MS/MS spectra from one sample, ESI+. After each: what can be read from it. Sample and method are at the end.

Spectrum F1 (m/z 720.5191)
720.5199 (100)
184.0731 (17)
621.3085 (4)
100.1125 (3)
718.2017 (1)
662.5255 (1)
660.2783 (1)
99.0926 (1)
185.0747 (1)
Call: Best ion formula, uncertain: C38H75NO9P+. This ion alone may not settle the call. Estimated probability 0.62. Observed at 282 s.
Peak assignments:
  720.5199: C38H75NO9P+ precursor
  184.0731: C5H15NO4P+
  100.1125: C6H14N+

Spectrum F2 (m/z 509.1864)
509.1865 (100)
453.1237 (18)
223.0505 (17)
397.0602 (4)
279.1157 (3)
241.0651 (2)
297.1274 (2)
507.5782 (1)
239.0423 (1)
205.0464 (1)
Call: Likely metal adduct ion. Estimated probability 0.66. Observed at 283 s.

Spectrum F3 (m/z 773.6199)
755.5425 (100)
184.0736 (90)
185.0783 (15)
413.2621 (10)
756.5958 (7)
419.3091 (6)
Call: Best ion formula, uncertain: C43H86N2O7P+. Observed at 272 s.

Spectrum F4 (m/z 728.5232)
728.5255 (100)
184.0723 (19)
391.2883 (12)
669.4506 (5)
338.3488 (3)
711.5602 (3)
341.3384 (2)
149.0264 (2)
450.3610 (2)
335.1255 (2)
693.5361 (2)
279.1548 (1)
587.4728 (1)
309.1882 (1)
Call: C40H75NO8P+; most likely C40H74NO8P as [M+H]+. No structure assigned. Class: Glycerophospholipids. Estimated probability 0.76. Observed at 261 s.
Peak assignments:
  728.5255: C40H75NO8P+ precursor
  669.4506: C37H66O8P+
  391.2883: C27H37NO+•
  335.1255: C14H24O7P+
  184.0723: C9H12O4+•

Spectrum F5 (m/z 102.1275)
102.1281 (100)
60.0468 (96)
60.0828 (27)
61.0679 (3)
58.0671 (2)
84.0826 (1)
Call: Best ion formula, uncertain: C6H16N+. Observed at 275 s.

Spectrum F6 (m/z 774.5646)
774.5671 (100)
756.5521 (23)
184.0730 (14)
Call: C42H81NO9P+; most likely C42H80NO9P as [M+H]+. No structure assigned. Estimated probability 0.79. Observed at 272 s.
Peak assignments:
  774.5671: C42H81NO9P+ precursor
  756.5521: C42H79NO8P+
  184.0730: C5H15NO4P+

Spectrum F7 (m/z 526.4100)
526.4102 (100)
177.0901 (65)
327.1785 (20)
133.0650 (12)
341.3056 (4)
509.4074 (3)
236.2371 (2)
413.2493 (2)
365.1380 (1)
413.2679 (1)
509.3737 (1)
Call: Ranked ion formulas (unconfirmed): C30H56NO6+ (score 0.67, explains 86%). Assuming C30H56NO6+: fragments: 341.3056 C21H41O3+, 327.1785 C17H27O6+, 177.0901 C11H13O2+, 133.0650 C9H9O+. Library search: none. Observed at 256 s.

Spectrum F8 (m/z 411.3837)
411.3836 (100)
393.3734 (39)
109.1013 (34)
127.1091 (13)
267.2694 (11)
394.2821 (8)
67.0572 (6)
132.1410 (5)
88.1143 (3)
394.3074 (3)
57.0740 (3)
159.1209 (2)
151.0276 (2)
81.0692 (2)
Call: Best ion formula, uncertain: C26H51O3+. A better scan would help confirm this. Estimated probability 0.72. Observed at 276 s.
Peak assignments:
  411.3836: C26H51O3+ precursor
  393.3734: C26H49O2+
  267.2694: C18H35O+
  109.1013: C8H13+
  81.0692: C6H9+

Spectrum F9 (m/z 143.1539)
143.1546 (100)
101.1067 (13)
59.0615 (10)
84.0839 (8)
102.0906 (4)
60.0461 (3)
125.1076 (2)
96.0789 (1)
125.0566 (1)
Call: Precursor loses C3H6 to 101.1067. Fragments with one fitting formula: 101.1067 C5H13N2+. Formula: undetermined. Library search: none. Observed at 260 s.

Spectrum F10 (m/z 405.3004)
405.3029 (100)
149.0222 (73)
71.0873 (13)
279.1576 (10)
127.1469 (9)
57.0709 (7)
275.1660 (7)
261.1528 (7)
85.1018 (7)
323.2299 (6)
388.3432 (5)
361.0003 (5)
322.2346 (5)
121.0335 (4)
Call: Best ion formula, uncertain: C25H41O4+. A better scan would help confirm this. Observed at 260 s.

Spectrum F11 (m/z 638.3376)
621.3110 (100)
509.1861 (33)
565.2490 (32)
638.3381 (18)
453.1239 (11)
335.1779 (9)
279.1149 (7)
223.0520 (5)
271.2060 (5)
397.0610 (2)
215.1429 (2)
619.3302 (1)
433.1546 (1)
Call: Best ion formula, uncertain: C33H54NO7P2+. Estimated probability 0.59. Observed at 289 s.
Peak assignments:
  638.3381: C33H54NO7P2+ precursor
  621.3110: C33H51O7P2+
  565.2490: C29H43O7P2+
  509.1861: C25H35O7P2+
  453.1239: C21H27O7P2+
  279.1149: C15H20O3P+
  271.2060: C19H27O+
  223.0520: C11H12O3P+
Ranked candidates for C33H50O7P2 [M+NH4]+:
  CC(C)(C)c1ccc(OP2OCC3(CO2)COP(=O)(Oc2ccc(C(C)(C)C)cc2C(C)(C)C)OC3)c(C(C)(C)C)c1 (0.39)
  not listed (0.61)

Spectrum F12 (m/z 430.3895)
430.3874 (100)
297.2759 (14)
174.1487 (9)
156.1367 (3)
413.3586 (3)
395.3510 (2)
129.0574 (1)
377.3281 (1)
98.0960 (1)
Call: The ion is C25H52NO4+. A better scan would help confirm this. Observed at 255 s.

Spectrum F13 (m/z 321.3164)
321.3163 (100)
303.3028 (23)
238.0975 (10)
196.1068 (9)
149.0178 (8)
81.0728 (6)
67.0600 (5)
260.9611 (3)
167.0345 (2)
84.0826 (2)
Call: Best ion formula, uncertain: C22H41O+. A better scan would help confirm this. Observed at 273 s.

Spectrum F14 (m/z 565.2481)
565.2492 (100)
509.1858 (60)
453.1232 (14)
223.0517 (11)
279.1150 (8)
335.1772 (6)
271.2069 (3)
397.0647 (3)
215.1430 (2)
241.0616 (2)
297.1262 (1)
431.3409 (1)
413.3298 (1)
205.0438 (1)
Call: Best ion formula, uncertain: C29H43O7P2+. Estimated probability 0.58. Observed at 283 s.
Peak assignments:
  565.2492: C29H43O7P2+ precursor
  509.1858: C25H35O7P2+
  453.1232: C21H27O7P2+
  335.1772: C19H28O3P+
  279.1150: C15H20O3P+
  271.2069: C19H27O+
  223.0517: C11H12O3P+

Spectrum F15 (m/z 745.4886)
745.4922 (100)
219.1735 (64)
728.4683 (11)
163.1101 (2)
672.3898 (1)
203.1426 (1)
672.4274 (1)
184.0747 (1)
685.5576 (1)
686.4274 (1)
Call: Tentatively CC(C)(C)c1cc(Cn2c(=O)n(Cc3cc(C(C)(C)C)c(O)c(C(C)(C)C)c3)c(=O)n(Cc3cc(C(C)(C)C)c(O)c(C(C)(C)C)c3)c2=O)ccc1O (C44H61N3O6, [M+NH4]+). Class: Benzene and substituted derivatives. Estimated probability 0.67. Observed at 256 s.
Peak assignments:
  745.4922: C44H65N4O6+ precursor
  219.1735: C15H23O+
Ranked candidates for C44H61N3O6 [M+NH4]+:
  CC(C)(C)c1cc(Cn2c(=O)n(Cc3cc(C(C)(C)C)c(O)c(C(C)(C)C)c3)c(=O)n(Cc3cc(C(C)(C)C)c(O)c(C(C)(C)C)c3)c2=O)ccc1O (0.67)
  not listed (0.33)

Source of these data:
Organism: Homo sapiens
Study design: Lipidomics of HuH-7_Lok liver cells with stable overexpression of NAFLD-associated genes (TM6SF2 wild type and E167K variant) or antisense knockdown, grown in delipidated serum medium and loaded with oleic acid. The design compares variant and wild-type overexpression with vector controls, and knockdown with scrambled controls.
Genotype: TM6SF2 E167K overexpression
Method: positive mode QTOF
Dose: 200 uM
Time: 24 hours
Medium: delipidated serum DMEM
Material: cells
Treatment: BSA-oleic acid
Strain: HuH-7_Lok
Study: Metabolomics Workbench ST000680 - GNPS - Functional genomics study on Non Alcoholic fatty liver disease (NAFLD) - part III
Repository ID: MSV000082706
